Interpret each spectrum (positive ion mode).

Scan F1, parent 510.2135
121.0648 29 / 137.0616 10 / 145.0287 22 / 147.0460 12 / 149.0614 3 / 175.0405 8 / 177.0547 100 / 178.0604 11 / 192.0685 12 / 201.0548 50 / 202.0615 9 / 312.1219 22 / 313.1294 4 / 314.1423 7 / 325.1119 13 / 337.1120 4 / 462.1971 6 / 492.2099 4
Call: [M+H]+ of C28H31NO8, probably Erythro-canabisine H, COc1cc(C(O)C(CO)Oc2ccc(C=CC(=O)NCCc3ccc(O)cc3)cc2OC)ccc1O. Class: Lignan glycosides. Confidence 0.75. Eluted at 3.1 min.
Assigned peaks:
312.1219 C18H18NO4+
201.0548 C12H9O3+
177.0547 C10H9O3+ feruloyl acylium
145.0287 C9H5O2+
121.0648 C8H9O+
Candidates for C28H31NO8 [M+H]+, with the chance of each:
Erythro-canabisine H, COc1cc(C(O)C(CO)Oc2ccc(C=CC(=O)NCCc3ccc(O)cc3)cc2OC)ccc1O: 0.75
not listed: 0.25

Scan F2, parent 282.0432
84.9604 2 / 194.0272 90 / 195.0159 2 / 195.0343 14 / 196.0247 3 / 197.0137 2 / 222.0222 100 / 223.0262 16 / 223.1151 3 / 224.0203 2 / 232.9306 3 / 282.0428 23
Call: Best ion formula, uncertain: C12H12NO5S+. Confidence 0.60. Eluted at 3.1 min.
Assigned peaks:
282.0428 C12H12NO5S+ (precursor)
222.0222 C10H8NO3S+ loss of C2H4O2
195.0343 C9H9NO2S+•
194.0272 C9H8NO2S+ loss of C3H4O3

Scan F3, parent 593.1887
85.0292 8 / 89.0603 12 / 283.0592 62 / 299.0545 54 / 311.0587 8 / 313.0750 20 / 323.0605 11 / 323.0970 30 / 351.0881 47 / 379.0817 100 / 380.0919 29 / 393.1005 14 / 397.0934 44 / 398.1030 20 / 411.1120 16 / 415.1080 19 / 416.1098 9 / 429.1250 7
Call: Likely formula C28H32O14 ([M+H]+, ion C28H33O14+). Confidence 0.96. Eluted at 3.2 min.
Assigned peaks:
429.1250 C15H25O14+
415.1080 C14H23O14+
411.1120 C15H23O13+
397.0934 C21H17O8+
393.1005 C15H21O12+
380.0919 C21H16O7+•
351.0881 C20H15O6+
323.0970 C12H19O10+
323.0605 C11H15O11+
313.0750 C10H17O11+
299.0545 C16H11O6+
283.0592 C16H11O5+
89.0603 C4H9O2+
85.0292 C4H5O2+

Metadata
Species: Zea mays with Bacillus subtilis
Instrument: Q-Exactive
Preparation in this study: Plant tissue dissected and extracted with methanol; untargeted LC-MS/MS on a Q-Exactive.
Extract: methanol
Treatment: Bacillus subtilis inoculation
Material: corn plant tissue
Title: Corn-Bacillus Interaction V
